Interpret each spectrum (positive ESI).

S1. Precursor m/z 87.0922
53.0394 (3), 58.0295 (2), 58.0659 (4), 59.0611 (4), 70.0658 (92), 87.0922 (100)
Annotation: Ion C4H11N2+, likely [M+H]+ of C4H10N2; structure open. Retention 0.4 min.
Fragment ions: 87.0922: C4H11N2+ precursor; 70.0658: C4H8N+; 59.0611: C2H7N2+; 58.0659: C3H8N+

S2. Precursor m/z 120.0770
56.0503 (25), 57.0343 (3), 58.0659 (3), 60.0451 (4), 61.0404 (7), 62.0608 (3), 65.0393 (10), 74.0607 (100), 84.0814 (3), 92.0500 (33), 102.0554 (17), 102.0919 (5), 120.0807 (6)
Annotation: Ion C3H10N3O2+, likely [M+H]+ of C3H9N3O2; structure open. Retention 0.4 min.

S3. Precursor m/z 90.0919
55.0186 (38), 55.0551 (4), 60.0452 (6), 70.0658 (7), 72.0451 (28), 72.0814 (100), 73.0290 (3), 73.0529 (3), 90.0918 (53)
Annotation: Tentatively Dimethylethanolamine, CN(C)CCO or a related isomer (C4H11NO, [M+H]+). Class: Organonitrogen compounds. Retention 0.5 min.
Ranked candidates for C4H11NO [M+H]+: Dimethylethanolamine, CN(C)CCO (45%); not listed (55%)
Fragment ions: 90.0918: C4H12NO+ precursor; 72.0814: C4H10N+; 60.0452: C2H6NO+; 55.0551: C4H7+

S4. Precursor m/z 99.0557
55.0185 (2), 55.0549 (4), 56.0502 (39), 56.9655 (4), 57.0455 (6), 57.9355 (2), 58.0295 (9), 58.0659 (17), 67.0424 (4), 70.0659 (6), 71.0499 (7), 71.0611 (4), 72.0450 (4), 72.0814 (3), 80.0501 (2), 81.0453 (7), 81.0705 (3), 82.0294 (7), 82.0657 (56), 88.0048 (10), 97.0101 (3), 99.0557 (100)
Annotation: Ion C4H7N2O+, likely [M+H]+ of C4H6N2O; structure open. Retention 0.5 min.

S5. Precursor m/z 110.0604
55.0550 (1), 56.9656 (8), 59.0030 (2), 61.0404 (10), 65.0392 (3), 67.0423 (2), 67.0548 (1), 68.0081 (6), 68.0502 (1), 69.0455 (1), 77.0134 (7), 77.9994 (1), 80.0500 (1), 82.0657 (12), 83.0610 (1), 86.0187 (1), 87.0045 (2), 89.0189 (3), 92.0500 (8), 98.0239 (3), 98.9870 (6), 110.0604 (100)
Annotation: Ion formula C6H8NO+; adduct and structure open. Retention 0.5 min.

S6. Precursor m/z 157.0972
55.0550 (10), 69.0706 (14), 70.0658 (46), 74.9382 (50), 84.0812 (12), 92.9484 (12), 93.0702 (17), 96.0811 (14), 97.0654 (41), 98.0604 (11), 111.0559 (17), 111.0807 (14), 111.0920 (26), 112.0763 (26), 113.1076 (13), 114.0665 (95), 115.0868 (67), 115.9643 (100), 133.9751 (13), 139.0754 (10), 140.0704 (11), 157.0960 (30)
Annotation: Ion C7H13N2O2+, likely [M+H]+ of C7H12N2O2; structure open. Retention 0.5 min.
Fragment ions: 157.0960: C7H13N2O2+ precursor; 140.0704: C7H10NO2+; 115.0868: C5H11N2O+; 113.1076: C6H13N2+; 112.0763: C6H10NO+; 111.0920: C6H11N2+; 111.0559: C5H7N2O+; 98.0604: C5H8NO+; 97.0654: C6H9O+; 96.0811: C6H10N+; 84.0812: C5H10N+; 70.0658: C4H8N+; 69.0706: C5H9+; 55.0550: C4H7+

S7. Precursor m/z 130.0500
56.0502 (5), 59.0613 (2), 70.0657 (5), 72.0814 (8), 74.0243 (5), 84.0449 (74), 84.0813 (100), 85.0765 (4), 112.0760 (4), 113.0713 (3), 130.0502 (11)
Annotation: Ion C5H8NO3+, likely [M+H]+ of C5H7NO3; structure open. Retention 0.6 min.

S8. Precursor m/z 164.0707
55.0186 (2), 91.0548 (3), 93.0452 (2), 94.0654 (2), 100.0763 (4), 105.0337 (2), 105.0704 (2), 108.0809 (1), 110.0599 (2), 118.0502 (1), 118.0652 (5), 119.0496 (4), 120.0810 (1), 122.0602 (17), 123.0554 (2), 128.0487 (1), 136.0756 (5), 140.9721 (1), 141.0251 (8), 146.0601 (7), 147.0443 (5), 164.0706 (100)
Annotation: Ion C9H10NO2+, likely [M+H]+ of C9H9NO2; structure open. Retention 0.6 min.
Fragment ions: 164.0706: C9H10NO2+ precursor; 147.0443: C9H7O2+; 146.0601: C9H8NO+; 136.0756: C8H10NO+; 128.0487: C9H6N+; 122.0602: C7H8NO+; 120.0810: C8H10N+; 119.0496: C8H7O+; 118.0652: C8H8N+; 110.0599: C6H8NO+; 108.0809: C7H10N+; 105.0704: C8H9+; 105.0337: C7H5O+; 94.0654: C6H8N+; 91.0548: C7H7+; 55.0186: C3H3O+

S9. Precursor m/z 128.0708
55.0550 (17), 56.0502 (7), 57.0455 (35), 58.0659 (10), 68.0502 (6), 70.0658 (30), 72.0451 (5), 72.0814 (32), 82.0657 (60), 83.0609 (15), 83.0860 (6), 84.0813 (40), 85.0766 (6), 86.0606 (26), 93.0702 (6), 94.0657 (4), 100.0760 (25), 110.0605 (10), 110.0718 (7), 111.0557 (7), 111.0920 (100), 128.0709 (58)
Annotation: Ion formula C6H10NO2+; adduct and structure open. Retention 0.6 min.
Ranked candidates: N-Isobutyrylglycine, CC(C)C(=O)NCC(=O)O as [M+H-H2O]+ (11%); N-butyrylglycine, CCCC(=O)NCC(=O)O as [M+H-H2O]+ (4%); Baikiain, O=C(O)C1CC=CCN1 as [M+H]+ (3%); not listed (82%)
Fragment ions: 128.0709: C6H10NO2+ precursor; 110.0605: C6H8NO+; 100.0760: C5H10NO+; 86.0606: C4H8NO+; 84.0813: C5H10N+; 82.0657: C5H8N+; 72.0814: C4H10N+; 72.0451: C3H6NO+; 70.0658: C4H8N+; 68.0502: C4H6N+; 58.0659: C3H8N+; 56.0502: C3H6N+; 55.0550: C4H7+

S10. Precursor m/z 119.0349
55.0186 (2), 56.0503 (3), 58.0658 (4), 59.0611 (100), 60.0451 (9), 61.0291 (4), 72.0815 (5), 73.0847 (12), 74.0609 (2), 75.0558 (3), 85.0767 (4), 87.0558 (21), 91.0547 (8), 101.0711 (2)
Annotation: Formula: undetermined. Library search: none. Retention 0.6 min.

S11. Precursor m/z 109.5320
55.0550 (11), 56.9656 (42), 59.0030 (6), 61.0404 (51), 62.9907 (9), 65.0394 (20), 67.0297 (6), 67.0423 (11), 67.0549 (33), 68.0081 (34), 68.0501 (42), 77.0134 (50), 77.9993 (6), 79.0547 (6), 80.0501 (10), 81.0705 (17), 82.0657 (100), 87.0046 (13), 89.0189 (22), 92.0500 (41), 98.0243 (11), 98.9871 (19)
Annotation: Formula: undetermined. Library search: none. Retention 0.6 min.

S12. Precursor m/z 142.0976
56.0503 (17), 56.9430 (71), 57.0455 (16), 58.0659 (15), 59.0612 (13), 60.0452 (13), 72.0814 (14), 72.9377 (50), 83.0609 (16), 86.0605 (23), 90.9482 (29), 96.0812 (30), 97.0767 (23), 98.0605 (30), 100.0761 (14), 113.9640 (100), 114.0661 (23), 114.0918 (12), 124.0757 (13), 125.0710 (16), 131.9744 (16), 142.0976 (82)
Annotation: Ion C6H12N3O+, likely [M+H]+ of C6H11N3O; structure open. Retention 0.7 min.

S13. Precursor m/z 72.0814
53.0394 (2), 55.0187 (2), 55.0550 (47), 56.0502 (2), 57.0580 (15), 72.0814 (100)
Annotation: Ion formula probably C4H10N+. Retention 0.8 min.
Fragment ions: 72.0814: C4H10N+ precursor; 56.0502: C3H6N+; 55.0550: C4H7+

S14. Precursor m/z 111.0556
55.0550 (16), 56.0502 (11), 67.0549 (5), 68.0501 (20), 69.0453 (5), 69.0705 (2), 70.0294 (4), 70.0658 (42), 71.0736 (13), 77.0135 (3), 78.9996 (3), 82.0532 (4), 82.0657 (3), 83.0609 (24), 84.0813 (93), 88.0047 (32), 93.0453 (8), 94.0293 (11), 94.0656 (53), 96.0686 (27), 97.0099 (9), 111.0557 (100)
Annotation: Ion formula probably C5H7N2O+. Retention 0.8 min.

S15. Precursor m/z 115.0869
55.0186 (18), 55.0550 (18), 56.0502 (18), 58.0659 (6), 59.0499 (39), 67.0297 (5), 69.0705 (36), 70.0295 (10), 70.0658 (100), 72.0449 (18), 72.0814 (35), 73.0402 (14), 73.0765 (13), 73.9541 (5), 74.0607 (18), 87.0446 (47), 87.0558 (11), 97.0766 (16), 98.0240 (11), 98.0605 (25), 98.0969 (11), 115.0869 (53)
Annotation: Neutral losses: NH3 to 98.0605, H2O to 97.0766, HNCO to 72.0814, CH3NO to 70.0658. Small ions: 98.0605 C5H8NO+, 97.0766 C5H9N2+, 87.0558 C3H7N2O+, 74.0607 C3H8NO+, 73.0765 C3H9N2+, 73.0402 C2H5N2O+, 72.0814 C4H10N+, 72.0449 C3H6NO+, 70.0658 C4H8N+, 70.0295 C3H4NO+, 69.0705 C5H9+, 59.0499 C3H7O+, 58.0659 C3H8N+, 56.0502 C3H6N+, 55.0550 C4H7+, 55.0186 C3H3O+. Often a marker: 70.0658 (proline immonium); isomers are possible. Formula: undetermined. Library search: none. Retention 0.8 min.

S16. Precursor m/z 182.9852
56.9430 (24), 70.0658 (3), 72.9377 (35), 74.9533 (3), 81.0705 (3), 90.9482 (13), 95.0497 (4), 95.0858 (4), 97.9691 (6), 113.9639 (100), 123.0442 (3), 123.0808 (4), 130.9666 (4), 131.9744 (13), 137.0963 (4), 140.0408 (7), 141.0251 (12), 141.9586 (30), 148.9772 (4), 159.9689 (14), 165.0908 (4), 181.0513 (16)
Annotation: Likely iron adduct ion: FeC5H7N2O2+. Retention 0.8 min.

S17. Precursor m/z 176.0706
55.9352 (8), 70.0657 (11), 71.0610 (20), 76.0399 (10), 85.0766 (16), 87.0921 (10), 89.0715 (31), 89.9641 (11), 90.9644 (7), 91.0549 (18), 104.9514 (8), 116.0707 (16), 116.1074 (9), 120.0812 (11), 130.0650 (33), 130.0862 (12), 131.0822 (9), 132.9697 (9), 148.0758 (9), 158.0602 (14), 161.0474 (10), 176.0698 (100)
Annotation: Ion formula C10H10NO2+; adduct and structure open. Retention 0.8 min.

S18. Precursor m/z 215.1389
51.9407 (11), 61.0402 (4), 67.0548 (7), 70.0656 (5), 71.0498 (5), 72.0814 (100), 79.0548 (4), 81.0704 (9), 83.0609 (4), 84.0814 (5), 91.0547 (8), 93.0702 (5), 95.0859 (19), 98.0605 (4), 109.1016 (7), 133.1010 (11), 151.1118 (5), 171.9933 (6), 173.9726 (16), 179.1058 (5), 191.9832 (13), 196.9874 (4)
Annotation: Ion C10H19N2O3+, likely [M+H]+ of C10H18N2O3; structure open. Retention 0.8 min.
Fragment ions: 109.1016: C8H13+; 98.0605: C5H8NO+; 95.0859: C7H11+; 93.0702: C7H9+; 91.0547: C7H7+; 84.0814: C5H10N+; 83.0609: C4H7N2+; 81.0704: C6H9+; 79.0548: C6H7+; 72.0814: C4H10N+; 71.0498: C4H7O+; 70.0656: C4H8N+; 67.0548: C5H7+

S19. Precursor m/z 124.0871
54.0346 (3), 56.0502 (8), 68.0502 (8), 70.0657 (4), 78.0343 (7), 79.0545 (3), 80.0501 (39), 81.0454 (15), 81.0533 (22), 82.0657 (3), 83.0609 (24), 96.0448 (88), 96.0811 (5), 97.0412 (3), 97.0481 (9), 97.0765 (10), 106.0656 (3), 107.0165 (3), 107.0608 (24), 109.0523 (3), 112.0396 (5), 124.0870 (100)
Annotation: Ion C6H10N3+, likely [M+H]+ of C6H9N3; structure open. Retention 0.8 min.

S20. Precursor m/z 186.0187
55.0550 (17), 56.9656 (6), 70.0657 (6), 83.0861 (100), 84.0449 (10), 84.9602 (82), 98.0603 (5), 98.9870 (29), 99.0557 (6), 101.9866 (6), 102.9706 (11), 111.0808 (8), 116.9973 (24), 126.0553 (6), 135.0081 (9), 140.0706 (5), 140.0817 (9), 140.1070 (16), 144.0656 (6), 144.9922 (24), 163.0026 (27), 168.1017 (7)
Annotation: Formula: undetermined. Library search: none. Retention 0.9 min.

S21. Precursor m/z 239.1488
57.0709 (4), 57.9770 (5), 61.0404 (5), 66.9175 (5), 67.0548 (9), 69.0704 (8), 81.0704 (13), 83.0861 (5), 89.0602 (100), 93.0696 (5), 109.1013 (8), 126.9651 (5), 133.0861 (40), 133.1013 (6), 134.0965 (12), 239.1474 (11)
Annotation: [M+H]+ of C10H22O6, probably pentaethylene glycol, OCCOCCOCCOCCOCCO. Retention 1.0 min.
Ranked candidates for C10H22O6 [M+H]+: pentaethylene glycol, OCCOCCOCCOCCOCCO (81%); not listed (19%)
Fragment ions: 239.1474: C10H23O6+ precursor; 133.0861: C6H13O3+ (*CCOCCOCCO); 109.1013: C8H13+; 93.0696: C7H9+; 89.0602: C4H9O2+ (*CCOCCO); 83.0861: C6H11+; 81.0704: C6H9+; 69.0704: C5H9+; 67.0548: C5H7+; 57.0709: C4H9+

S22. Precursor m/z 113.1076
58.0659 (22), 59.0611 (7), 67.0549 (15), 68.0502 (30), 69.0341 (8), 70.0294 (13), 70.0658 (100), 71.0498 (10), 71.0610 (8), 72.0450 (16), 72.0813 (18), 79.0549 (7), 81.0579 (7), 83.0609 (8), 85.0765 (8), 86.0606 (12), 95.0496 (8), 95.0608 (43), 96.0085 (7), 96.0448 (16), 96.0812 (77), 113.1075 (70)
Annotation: Ion C6H13N2+, likely [M+H]+ of C6H12N2; structure open. Retention 1.0 min.
Fragment ions: 113.1075: C6H13N2+ precursor; 96.0812: C6H10N+; 85.0765: C4H9N2+; 83.0609: C4H7N2+; 72.0813: C4H10N+; 71.0610: C3H7N2+; 70.0658: C4H8N+; 68.0502: C4H6N+; 67.0549: C5H7+; 59.0611: C2H7N2+; 58.0659: C3H8N+

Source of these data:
Mass spectrometer: Q Exactive Plus
Preparation in this study: Compound spotted (50 uL, 10 uM), swabbed, extracted immediately in 50% ethanol; LC-MS on Q Exactive Plus, positive mode.
Method: positive mode, Q Exactive Plus
Material: carnitine standard
Run type: standard
Dataset: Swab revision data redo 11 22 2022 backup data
